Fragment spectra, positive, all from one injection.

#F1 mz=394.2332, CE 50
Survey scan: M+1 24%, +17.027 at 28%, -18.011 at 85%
55.0541|87 C4H7+,70.0651|70 C4H8N+,72.0807|1000 C4H10N+,86.0963|800 C5H12N+,87.0116|40,91.0542|144 C7H7+,119.0487|94 C8H7O+,120.0807|40 C8H10N+,136.0755|889 C8H10NO+,158.0604|46 C10H8NO+,182.0812|56 C9H12NO3+,185.1641|175 C10H21N2O+,235.1449|144 C13H19N2O2+
Assignment: [M+H]+ of C20H31N3O5; a weak lead is Tyr-Val-Leu, CC(C)CC(NC(=O)C(NC(=O)C(N)Cc1ccc(O)cc1)C(C)C)C(=O)O or something close to it. Confidence 0.52. It comes off at 2.3 min.
Possible structures for C20H31N3O5 [M+H]+ (probability): Tyr-Val-Leu, CC(C)CC(NC(=O)C(NC(=O)C(N)Cc1ccc(O)cc1)C(C)C)C(=O)O 25%; Tyr-Val-Ile, CCC(C)C(NC(=O)C(NC(=O)C(N)Cc1ccc(O)cc1)C(C)C)C(=O)O 7%; not listed 68%

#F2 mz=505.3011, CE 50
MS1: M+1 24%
70.0650|1000 C4H8N+,86.0962|146 C5H12N+,120.0810|53 C8H10N+,136.0755|225 C8H10NO+,229.1541|279 C11H21N2O3+
Assignment: [M+H]+ of C26H40N4O6; a weak lead is CCC(C)C(NC(=O)C1CCCN1C(=O)C(NC(=O)C(N)Cc1ccc(O)cc1)C(C)CC)C(=O)O or something close to it. Confidence 0.52. It comes off at 2.3 min.

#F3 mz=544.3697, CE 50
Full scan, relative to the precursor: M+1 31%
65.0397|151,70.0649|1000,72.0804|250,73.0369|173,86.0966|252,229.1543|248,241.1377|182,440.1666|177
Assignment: Small ions: 86.0966 C5H12N+, 72.0804 C4H10N+, 70.0649 C4H8N+. Commonly read as 86.0966 (leucine or isoleucine immonium), 70.0649 (proline immonium), though other structures fit. No confident formula. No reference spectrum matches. It comes off at 2.3 min.

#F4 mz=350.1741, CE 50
56.0498|217 C3H6N+,72.0808|726 C4H10N+,74.0601|415 C3H8NO+,84.0445|111 C4H6NO+,86.0970|103 C5H12N+,101.0710|228 C4H9N2O+,110.0963|132 C7H12N+,112.1123|112 C7H14N+,115.0801|101,120.0806|677 C8H10N+,128.1064|117 C7H14NO+,173.1286|1000 C8H17N2O2+,197.1449|105
Assignment: [M+H]+ of C14H27N3O5S; a weak lead is Thr-Val-Met, CSCCC(NC(=O)C(NC(=O)C(N)C(C)O)C(C)C)C(=O)O or something close to it. Likely class: Carboxylic acids and derivatives. Confidence 0.64. It comes off at 2.3 min.
Possible structures for C14H27N3O5S [M+H]+ (probability): Thr-Val-Met, CSCCC(NC(=O)C(NC(=O)C(N)C(C)O)C(C)C)C(=O)O 64%; Val-Thr-Met, CSCCC(NC(=O)C(NC(=O)C(N)C(C)C)C(C)O)C(=O)O 5%; not listed 31%

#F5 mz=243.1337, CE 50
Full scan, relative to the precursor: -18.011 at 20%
69.0699|150 C5H9+,70.0649|580 C4H8N+,84.0443|740 C4H6NO+,84.0809|678 C5H10N+,85.0396|201 C3H5N2O+,85.0841|164,86.0432|114,86.0963|1000 C5H12N+,98.0600|558 C5H8NO+,98.0965|472 C6H12N+,105.8920|99,112.0758|146 C6H10NO+,113.1073|156 C6H13N2+,114.1107|168,126.0555|141 C6H8NO2+,132.1020|160 C6H14NO2+,141.1019|211 C7H13N2O+,142.1058|88,197.1280|169 C10H17N2O2+ loss of CH2O2,198.1706|182,226.1630|792,243.1364|132 C11H19N2O4+ (precursor)
Assignment: Ion C11H19N2O4+, likely [M+H]+ of C11H18N2O4; structure open. Likely class: Carboxylic acids and derivatives. Confidence 0.75. It comes off at 2.3 min.

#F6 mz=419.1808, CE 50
58.9321|138,59.0009|150,67.9165|143,72.0807|147 C4H10N+,86.0964|352 C5H12N+,120.0807|1000 C8H10N+,140.1200|136,164.1086|164,402.4319|158
Assignment: Ion formula probably C21H27N2O7+. A better scan would help confirm this. Confidence 0.69. It comes off at 2.3 min.

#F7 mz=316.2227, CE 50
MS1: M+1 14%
55.0541|67 C4H7+,72.0807|1000 C4H10N+,86.0963|73 C5H12N+,171.1492|161 C9H19N2O+
Assignment: Likely CC(C)C(N)C(=O)NC(C(=O)NC(C(=O)O)C(C)C)C(C)C or a close isomer (C15H29N3O4, [M+H]+). Confidence 0.77. It comes off at 2.3 min.
Possible structures for C15H29N3O4 [M+H]+ (probability): CC(C)C(N)C(=O)NC(C(=O)NC(C(=O)O)C(C)C)C(C)C 77%; not listed 23%

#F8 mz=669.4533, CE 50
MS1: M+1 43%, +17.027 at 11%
72.0808|119 C4H10N+,86.0963|571 C5H12N+,152.8299|98,169.1339|286 C9H17N2O+,183.1490|1000 C10H19N2O+,197.1285|190 C10H17N2O2+,211.1450|465,268.1088|98 C15H14N3O2+,328.2242|157,342.2391|124 C17H32N3O4+,394.4158|112 C25H52N3+,496.4894|104
Assignment: Ion C33H61N6O8+, likely [M+H]+ of C33H60N6O8; structure open. Confidence 0.72. It comes off at 2.3 min.

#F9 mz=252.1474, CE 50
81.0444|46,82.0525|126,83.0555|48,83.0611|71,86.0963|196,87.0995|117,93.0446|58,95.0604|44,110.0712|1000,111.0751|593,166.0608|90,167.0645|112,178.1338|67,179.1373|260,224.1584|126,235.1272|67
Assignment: Small ions: 110.0712 C5H8N3+, 93.0446 C5H5N2+, 86.0963 C5H12N+. Commonly read as 110.0712 (histidine immonium), 86.0963 (leucine or isoleucine immonium), though other structures fit. No confident formula. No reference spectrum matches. The spectrum may be mixed. It comes off at 2.3 min.

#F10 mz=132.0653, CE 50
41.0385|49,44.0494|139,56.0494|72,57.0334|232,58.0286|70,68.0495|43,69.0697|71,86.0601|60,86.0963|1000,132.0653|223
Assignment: The ion is C5H10NO3+. Much of the strong signal is not assigned to this ion. The spectrum may be mixed. It comes off at 2.3 min.

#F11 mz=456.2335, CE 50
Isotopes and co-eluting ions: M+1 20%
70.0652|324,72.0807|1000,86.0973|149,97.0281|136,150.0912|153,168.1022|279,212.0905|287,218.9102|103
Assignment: Small ions: 168.1022 C9H14NO2+, 150.0912 C9H12NO+, 97.0281 C5H5O2+, 72.0807 C4H10N+, 70.0652 C4H8N+. Commonly read as 70.0652 (proline immonium), though other structures fit. No confident formula. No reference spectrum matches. It comes off at 2.3 min.

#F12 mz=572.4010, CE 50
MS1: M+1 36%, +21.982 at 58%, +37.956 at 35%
70.0650|1000 C4H8N+,72.0808|193 C4H10N+,86.0964|546 C5H12N+,142.8377|200,392.9066|157
Assignment: Ion formula probably C28H54N5O7+. A better scan would help confirm this. Confidence 0.80. It comes off at 2.3 min.

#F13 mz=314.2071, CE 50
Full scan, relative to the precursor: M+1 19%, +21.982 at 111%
70.0650|1000 C4H8N+,72.0806|138 C4H10N+,120.0808|97 C8H10N+,121.0841|83,169.1335|184 C9H17N2O+
Assignment: [M+H]+ of C15H27N3O4; a weak lead is Pro-Val-Val, CC(C)C(NC(=O)C(NC(=O)C1CCCN1)C(C)C)C(=O)O or something close to it. Confidence 0.67. It comes off at 2.3 min.
Possible structures for C15H27N3O4 [M+H]+ (probability): Pro-Val-Val, CC(C)C(NC(=O)C(NC(=O)C1CCCN1)C(C)C)C(=O)O 67%; not listed 33%

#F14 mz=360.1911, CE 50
70.0650|1000 C4H8N+,72.0807|101 C4H10N+,84.0443|71 C4H6NO+,86.0964|225 C5H12N+,153.1022|40 C8H13N2O+,263.1389|95 C14H19N2O3+ loss of C5H7NO
Assignment: Likely Pro-Pro-Phe, O=C(O)C(Cc1ccccc1)NC(=O)C1CCCN1C(=O)C1CCCN1 or a close isomer (C19H25N3O4, [M+H]+). Likely class: Polypeptides. Confidence 0.72. The spectrum may be mixed. It comes off at 2.3 min.
Possible structures for C19H25N3O4 [M+H]+ (probability): Pro-Pro-Phe, O=C(O)C(Cc1ccccc1)NC(=O)C1CCCN1C(=O)C1CCCN1 72%; not listed 28%

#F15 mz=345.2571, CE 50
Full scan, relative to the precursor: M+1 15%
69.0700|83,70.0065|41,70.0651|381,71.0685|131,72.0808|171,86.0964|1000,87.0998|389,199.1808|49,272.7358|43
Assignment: [M+H]+ of C17H33N3O4; a weak lead is Leu-Ile-Val, CCC(C)C(NC(=O)C(N)CC(C)C)C(=O)NC(C(=O)O)C(C)C or something close to it. What was isolated is the M+1 isotope of that ion. Confidence 0.51. It comes off at 2.3 min.

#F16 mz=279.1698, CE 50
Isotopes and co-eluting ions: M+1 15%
72.0805|40 C4H10N+,86.0965|180 C5H12N+,87.0997|71,97.0288|43 C5H5O2+,103.0543|108 C8H7+,104.0580|102,120.0806|1000 C8H10N+,121.0842|852,122.0876|360
Assignment: [M+H]+ of C15H22N2O3; a weak lead is 2-[[(2S)-2-amino-3-phenylpropanoyl]amino]hexanoic acid, CCCCC(NC(=O)C(N)Cc1ccccc1)C(=O)O or something close to it. A better scan would help confirm this. Confidence 0.52. It comes off at 2.3 min.

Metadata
Organism: Escherichia coli
Acquired on: Thermo Orbitrap Exploris 240
Sample metadata: material: culture supernatant; time: 4 h; dose: 4x MIC; strain: clinical isolate
Title: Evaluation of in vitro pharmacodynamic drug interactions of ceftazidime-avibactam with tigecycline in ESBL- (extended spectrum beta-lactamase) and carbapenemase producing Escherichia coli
